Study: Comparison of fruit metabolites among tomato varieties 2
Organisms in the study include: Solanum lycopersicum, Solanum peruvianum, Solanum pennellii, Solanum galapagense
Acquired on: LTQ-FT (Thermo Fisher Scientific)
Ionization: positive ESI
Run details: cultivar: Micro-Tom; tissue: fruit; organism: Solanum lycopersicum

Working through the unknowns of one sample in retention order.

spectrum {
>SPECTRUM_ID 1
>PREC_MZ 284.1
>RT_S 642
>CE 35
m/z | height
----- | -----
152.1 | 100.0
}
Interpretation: Ion formula C10H14N5O5+; adduct and structure open. A better scan would help confirm this.

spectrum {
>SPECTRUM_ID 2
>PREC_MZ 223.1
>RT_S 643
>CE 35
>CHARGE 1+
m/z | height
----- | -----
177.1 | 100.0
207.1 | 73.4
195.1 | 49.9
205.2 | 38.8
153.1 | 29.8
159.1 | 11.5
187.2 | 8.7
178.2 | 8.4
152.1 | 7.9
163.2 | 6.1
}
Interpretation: Best ion formula, uncertain: C11H15N2O3+. Another ion of the same compound would help confirm this.

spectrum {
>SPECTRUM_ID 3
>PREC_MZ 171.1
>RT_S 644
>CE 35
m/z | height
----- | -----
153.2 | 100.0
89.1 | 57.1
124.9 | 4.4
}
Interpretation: Best ion formula, uncertain: C7H11N2O3+. A better scan would help confirm this.

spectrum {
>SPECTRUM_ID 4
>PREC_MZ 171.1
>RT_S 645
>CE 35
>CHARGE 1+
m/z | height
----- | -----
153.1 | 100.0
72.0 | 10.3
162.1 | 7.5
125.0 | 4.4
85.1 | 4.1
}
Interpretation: Best ion formula, uncertain: C7H11N2O3+. A better scan would help confirm this.

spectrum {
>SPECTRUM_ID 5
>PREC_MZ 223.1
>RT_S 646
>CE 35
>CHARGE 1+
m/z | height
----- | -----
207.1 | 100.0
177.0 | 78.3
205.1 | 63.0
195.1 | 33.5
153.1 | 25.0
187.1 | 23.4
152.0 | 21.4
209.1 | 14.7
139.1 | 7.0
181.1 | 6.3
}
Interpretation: Best ion formula, uncertain: C11H15N2O3+. Another ion of the same compound would help confirm this.

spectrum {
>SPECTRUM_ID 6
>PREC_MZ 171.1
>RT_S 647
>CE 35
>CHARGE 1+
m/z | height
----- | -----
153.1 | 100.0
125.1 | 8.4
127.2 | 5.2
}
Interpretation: Best ion formula, uncertain: C7H11N2O3+. A better scan would help confirm this.

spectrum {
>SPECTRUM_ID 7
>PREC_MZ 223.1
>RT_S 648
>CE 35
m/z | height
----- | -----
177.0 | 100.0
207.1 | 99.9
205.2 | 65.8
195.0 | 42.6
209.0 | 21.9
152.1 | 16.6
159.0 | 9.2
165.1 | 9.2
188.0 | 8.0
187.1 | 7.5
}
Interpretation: Best ion formula, uncertain: C11H15N2O3+. Another ion of the same compound would help confirm this.

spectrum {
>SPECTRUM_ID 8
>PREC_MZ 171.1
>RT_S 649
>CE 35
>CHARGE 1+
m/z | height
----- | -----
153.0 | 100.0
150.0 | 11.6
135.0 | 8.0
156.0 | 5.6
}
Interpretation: Best ion formula, uncertain: C7H11N2O3+. A better scan would help confirm this.

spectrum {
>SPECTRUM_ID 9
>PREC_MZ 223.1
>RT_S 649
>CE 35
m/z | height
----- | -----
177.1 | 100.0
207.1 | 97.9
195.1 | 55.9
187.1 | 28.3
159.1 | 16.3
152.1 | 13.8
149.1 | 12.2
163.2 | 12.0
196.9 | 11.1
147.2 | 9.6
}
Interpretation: Ion formula C11H15N2O3+; adduct and structure open. Another ion of the same compound would help confirm this.

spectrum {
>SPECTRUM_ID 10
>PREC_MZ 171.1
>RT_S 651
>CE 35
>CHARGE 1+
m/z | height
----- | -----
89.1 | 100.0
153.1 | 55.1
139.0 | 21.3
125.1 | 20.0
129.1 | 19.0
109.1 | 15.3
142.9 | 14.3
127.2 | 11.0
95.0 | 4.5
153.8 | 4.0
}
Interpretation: Best ion formula, uncertain: C7H11N2O3+. A better scan would help confirm this.

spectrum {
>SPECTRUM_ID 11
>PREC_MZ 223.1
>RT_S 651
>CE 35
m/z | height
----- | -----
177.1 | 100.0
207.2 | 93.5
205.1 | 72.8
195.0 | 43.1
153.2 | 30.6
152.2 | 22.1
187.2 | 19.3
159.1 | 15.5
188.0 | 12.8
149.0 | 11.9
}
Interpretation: Best ion formula, uncertain: C11H15N2O3+. Another ion of the same compound would help confirm this.

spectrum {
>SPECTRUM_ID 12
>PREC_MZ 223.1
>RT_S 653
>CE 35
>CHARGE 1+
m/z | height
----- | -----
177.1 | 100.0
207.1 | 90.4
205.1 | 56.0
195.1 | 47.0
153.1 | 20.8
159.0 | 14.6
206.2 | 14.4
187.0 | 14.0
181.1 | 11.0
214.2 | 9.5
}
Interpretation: Best ion formula, uncertain: C11H15N2O3+. Another ion of the same compound would help confirm this.

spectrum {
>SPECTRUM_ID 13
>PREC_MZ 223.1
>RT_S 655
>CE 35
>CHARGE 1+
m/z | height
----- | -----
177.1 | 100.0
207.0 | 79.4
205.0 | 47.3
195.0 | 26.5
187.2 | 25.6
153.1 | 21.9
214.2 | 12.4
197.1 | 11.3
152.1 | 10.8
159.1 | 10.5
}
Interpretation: Ion formula C11H15N2O3+; adduct and structure open. Another ion of the same compound would help confirm this.

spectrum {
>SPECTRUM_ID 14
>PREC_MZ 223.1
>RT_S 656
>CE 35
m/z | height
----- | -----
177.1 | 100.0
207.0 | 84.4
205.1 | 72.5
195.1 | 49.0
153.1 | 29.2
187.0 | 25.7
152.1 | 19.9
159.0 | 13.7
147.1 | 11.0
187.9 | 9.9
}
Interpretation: Best ion formula, uncertain: C11H15N2O3+. Another ion of the same compound would help confirm this.

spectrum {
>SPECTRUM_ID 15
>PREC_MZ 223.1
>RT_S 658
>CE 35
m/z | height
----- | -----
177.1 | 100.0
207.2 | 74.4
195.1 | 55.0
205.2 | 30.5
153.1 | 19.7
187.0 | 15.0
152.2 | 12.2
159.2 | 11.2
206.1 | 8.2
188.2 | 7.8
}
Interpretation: Best ion formula, uncertain: C11H15N2O3+. Another ion of the same compound would help confirm this.

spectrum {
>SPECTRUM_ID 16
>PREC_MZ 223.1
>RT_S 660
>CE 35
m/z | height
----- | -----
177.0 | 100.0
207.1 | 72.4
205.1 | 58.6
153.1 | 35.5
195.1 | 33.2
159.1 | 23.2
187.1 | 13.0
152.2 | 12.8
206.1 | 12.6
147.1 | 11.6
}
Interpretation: Ion formula C11H15N2O3+; adduct and structure open. Another ion of the same compound would help confirm this.

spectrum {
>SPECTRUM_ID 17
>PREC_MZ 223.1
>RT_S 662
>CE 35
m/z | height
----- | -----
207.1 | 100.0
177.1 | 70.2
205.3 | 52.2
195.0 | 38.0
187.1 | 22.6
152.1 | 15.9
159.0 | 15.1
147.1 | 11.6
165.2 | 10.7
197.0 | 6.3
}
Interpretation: Best ion formula, uncertain: C11H15N2O3+. Another ion of the same compound would help confirm this.

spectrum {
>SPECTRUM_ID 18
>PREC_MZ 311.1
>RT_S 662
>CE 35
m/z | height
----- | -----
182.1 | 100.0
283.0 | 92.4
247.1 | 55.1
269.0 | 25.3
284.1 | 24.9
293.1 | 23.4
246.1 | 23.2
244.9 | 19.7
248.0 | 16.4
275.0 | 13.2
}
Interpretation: Best ion formula, uncertain: C14H19N2O6+. This spectrum alone may not be enough to confirm it.

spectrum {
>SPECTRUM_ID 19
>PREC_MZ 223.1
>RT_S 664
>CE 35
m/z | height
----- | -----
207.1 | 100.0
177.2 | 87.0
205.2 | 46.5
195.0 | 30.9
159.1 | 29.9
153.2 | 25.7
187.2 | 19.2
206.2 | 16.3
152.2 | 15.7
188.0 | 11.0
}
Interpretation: Best ion formula, uncertain: C11H15N2O3+. Another ion of the same compound would help confirm this.

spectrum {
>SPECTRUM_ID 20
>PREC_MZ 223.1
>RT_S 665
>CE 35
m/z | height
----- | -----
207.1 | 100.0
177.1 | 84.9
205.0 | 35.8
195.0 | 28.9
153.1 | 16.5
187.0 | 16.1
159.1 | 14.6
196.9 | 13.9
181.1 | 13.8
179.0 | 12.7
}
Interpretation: Best ion formula, uncertain: C11H15N2O3+. Another ion of the same compound would help confirm this.

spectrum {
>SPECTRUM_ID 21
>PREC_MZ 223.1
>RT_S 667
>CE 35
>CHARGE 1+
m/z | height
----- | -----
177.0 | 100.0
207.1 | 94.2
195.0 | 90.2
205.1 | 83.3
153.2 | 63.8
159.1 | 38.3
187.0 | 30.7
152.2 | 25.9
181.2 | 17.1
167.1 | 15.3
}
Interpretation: Best ion formula, uncertain: C11H15N2O3+. Another ion of the same compound would help confirm this.

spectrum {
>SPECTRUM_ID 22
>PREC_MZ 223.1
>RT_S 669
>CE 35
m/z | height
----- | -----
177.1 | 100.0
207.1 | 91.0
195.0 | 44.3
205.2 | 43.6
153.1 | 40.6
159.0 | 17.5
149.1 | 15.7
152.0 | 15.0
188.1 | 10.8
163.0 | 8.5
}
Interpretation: Ion formula C11H15N2O3+; adduct and structure open. Another ion of the same compound would help confirm this.

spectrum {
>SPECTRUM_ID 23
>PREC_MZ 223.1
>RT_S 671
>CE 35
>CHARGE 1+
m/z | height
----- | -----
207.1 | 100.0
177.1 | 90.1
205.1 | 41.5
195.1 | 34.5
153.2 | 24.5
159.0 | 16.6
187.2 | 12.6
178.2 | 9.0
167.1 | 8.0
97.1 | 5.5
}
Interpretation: Ion formula C11H15N2O3+; adduct and structure open. Another ion of the same compound would help confirm this.

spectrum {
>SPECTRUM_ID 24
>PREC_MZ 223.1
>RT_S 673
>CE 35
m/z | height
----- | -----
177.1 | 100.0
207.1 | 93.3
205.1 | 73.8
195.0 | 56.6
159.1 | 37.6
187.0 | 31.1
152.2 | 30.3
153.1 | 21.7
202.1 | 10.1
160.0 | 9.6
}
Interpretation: Best ion formula, uncertain: C11H15N2O3+. Another ion of the same compound would help confirm this.

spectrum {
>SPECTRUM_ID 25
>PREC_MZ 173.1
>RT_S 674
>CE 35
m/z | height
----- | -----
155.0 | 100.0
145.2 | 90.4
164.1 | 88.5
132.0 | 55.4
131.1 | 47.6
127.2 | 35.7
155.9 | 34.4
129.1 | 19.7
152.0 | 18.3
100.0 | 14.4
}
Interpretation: Best ion formula, uncertain: C8H17N2O2+. A better scan would help confirm this.

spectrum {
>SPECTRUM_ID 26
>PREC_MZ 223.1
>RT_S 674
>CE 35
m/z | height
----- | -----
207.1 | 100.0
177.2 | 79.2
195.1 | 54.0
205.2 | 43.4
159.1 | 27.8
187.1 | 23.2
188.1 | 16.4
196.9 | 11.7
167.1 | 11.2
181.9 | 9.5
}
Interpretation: Best ion formula, uncertain: C11H15N2O3+. Another ion of the same compound would help confirm this.

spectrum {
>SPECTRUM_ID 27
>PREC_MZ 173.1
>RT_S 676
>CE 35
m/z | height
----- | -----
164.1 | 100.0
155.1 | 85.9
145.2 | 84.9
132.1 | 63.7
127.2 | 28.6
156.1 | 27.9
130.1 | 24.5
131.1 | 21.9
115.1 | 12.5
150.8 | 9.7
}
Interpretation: Best ion formula, uncertain: C8H17N2O2+. A better scan would help confirm this.

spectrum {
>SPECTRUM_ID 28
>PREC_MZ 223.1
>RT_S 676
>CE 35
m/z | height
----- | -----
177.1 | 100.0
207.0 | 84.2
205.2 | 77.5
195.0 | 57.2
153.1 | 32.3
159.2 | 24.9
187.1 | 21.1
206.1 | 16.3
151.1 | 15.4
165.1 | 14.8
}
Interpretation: Best ion formula, uncertain: C11H15N2O3+. Another ion of the same compound would help confirm this.

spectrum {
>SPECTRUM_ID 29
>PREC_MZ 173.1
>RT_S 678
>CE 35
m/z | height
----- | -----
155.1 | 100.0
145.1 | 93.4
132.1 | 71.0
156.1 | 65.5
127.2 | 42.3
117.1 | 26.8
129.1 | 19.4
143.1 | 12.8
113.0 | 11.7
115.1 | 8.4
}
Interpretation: Best ion formula, uncertain: C8H17N2O2+. A better scan would help confirm this.

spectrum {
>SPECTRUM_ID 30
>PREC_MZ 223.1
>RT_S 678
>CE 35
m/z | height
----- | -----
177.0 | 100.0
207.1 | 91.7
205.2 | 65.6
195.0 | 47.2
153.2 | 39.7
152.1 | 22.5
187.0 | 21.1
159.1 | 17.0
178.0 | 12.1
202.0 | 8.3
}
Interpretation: Best ion formula, uncertain: C11H15N2O3+. Another ion of the same compound would help confirm this.

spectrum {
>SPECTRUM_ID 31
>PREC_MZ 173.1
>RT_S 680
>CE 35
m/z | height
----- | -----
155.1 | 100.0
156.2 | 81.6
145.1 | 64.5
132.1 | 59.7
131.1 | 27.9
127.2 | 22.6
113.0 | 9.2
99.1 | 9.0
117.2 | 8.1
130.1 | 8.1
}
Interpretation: Best ion formula, uncertain: C8H17N2O2+. A better scan would help confirm this.

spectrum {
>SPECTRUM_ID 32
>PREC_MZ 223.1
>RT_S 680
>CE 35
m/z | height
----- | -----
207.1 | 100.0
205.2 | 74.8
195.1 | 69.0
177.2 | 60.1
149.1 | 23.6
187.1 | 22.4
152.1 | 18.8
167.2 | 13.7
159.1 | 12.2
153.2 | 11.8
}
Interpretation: Best ion formula, uncertain: C11H15N2O3+. Another ion of the same compound would help confirm this.

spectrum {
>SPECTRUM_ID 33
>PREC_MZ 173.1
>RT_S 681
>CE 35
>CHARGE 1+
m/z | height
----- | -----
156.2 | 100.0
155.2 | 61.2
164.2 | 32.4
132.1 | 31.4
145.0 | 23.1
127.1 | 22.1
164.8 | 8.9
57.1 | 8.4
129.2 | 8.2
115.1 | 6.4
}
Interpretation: Best ion formula, uncertain: C8H17N2O2+. A better scan would help confirm this.

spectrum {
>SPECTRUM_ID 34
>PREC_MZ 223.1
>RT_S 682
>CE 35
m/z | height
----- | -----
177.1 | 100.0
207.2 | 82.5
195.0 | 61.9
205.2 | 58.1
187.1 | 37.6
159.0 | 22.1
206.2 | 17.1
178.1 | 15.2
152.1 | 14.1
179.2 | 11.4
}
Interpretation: Best ion formula, uncertain: C11H15N2O3+. Another ion of the same compound would help confirm this.
